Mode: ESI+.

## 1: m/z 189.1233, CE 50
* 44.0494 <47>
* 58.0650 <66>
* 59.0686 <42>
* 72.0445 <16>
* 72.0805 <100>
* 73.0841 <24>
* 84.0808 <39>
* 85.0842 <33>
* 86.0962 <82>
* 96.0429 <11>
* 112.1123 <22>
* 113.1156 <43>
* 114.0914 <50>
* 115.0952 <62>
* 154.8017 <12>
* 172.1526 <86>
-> Ion C8H17N2O3+, likely [M+H]+ of C8H16N2O3; structure open. Confidence 0.89. The spectrum may be mixed. RT 13.0 min.
Peaks: 44.0494 C2H6N+ | 58.0650 C3H8N+ | 72.0445 C3H6NO+ | 72.0805 C4H10N+ | 84.0808 C5H10N+ | 86.0962 C5H12N+ | 112.1123 C7H14N+ (CH3NO3 lost) | 114.0914 C6H12NO+ (C2H5NO2 lost)

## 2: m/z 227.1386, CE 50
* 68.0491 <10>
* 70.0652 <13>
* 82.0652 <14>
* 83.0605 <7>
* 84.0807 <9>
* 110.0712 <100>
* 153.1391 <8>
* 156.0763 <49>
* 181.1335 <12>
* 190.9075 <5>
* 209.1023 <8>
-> Ion C11H19N2O3+, likely [M+H]+ of C11H18N2O3; structure open. The spectrum may be mixed. RT 13.0 min.

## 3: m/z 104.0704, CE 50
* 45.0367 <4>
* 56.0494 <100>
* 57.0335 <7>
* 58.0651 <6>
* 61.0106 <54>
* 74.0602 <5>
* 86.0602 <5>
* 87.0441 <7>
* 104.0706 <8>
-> Ion C4H10NO2+, likely [M+H]+ of C4H9NO2; structure open. Confidence 0.86. RT 13.1 min.
Structure candidates for C4H9NO2 [M+H]+, most likely first: 0.11 (3-aminooxetan-3-yl)methanol, NC1(CO)COC1 | 0.89 none of these
Peaks: 56.0494 C3H6N+ (CH4O2 lost) | 57.0335 C3H5O+ (CH5NO lost) | 58.0651 C3H8N+ (CH2O2 lost) | 74.0602 C3H8NO+ (CH2O lost) | 86.0602 C4H8NO+ (H2O lost) | 87.0441 C4H7O2+ (NH3 lost) | 104.0706 precursor

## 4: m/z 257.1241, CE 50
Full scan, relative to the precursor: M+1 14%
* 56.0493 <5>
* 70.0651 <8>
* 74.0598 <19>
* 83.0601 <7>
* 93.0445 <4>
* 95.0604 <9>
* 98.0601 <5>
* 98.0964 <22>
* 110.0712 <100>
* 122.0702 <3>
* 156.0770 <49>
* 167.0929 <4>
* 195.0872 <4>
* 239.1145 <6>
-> Likely Thr-His, CC(O)C(N)C(=O)NC(Cc1cnc[nH]1)C(=O)O or a close isomer (C10H16N4O4, [M+H]+). Confidence 0.72. RT 13.1 min.
Structure candidates for C10H16N4O4 [M+H]+, most likely first: 0.72 Thr-His, CC(O)C(N)C(=O)NC(Cc1cnc[nH]1)C(=O)O | 0.28 none of these
Peaks: 56.0493 C3H6N+ | 70.0651 C4H8N+ | 74.0598 C3H8NO+ | 83.0601 C4H7N2+ | 93.0445 C5H5N2+ | 95.0604 C5H7N2+ | 98.0601 C5H8NO+ | 98.0964 C6H12N+ | 110.0712 C5H8N3+ | 156.0770 C6H10N3O2+ | 167.0929 C7H11N4O+ (C3H6O3 lost) | 239.1145 C10H15N4O3+ (H2O lost)

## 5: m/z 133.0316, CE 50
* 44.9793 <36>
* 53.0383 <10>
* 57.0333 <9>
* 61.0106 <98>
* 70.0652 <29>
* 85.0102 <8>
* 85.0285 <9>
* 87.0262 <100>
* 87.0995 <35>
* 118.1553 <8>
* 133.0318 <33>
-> Losses from the precursor: CH2O2 to 87.0262. By mass alone: 85.0285 C4H5O2+, 57.0333 C3H5O+, 53.0383 C4H5+. No confident formula. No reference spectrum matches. The spectrum may be mixed. RT 13.1 min.

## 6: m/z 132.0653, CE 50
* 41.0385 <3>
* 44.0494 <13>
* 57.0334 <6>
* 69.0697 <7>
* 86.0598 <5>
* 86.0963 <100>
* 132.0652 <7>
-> The ion is C5H10NO3+. Much of the strong signal is not assigned to this ion. The spectrum may be mixed. RT 13.1 min.

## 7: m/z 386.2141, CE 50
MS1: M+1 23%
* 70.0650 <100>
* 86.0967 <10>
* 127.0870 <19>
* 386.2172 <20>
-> Ion C15H28N7O5+, likely [M+H]+ of C15H27N7O5; structure open. Likely class: Polypeptides. This scan alone may not settle the call. Confidence 0.91. RT 13.1 min.
Structure candidates for C15H27N7O5 [M+H]+, most likely first: 0.11 NCC(=O)NCC(=O)N1CCCC1C(=O)NC(CCCN=C(N)N)C(=O)O | 0.89 none of these
Peaks: 70.0650 C4H8N+ | 86.0967 C5H12N+ | 127.0870 C6H11N2O+ | 386.2172 precursor

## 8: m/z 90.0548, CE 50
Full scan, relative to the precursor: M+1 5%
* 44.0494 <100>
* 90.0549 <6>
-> [M+H]+ of C3H7NO2; best candidate, uncertain: Alanine, CC(N)C(=O)O. Likely class: Carboxylic acids and derivatives. Confidence 0.51. RT 13.1 min.
Structure candidates for C3H7NO2 [M+H]+, most likely first: 0.51 Alanine, CC(N)C(=O)O | 0.13 Sarcosine, CNCC(=O)O | 0.36 none of these
Peaks: 44.0494 C2H6N+ (CH2O2 lost) | 90.0549 precursor

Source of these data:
Mass spectrometer: Thermo Orbitrap Exploris 240
Run type: pooled QC
Run details: material: Bacterial cells
Title: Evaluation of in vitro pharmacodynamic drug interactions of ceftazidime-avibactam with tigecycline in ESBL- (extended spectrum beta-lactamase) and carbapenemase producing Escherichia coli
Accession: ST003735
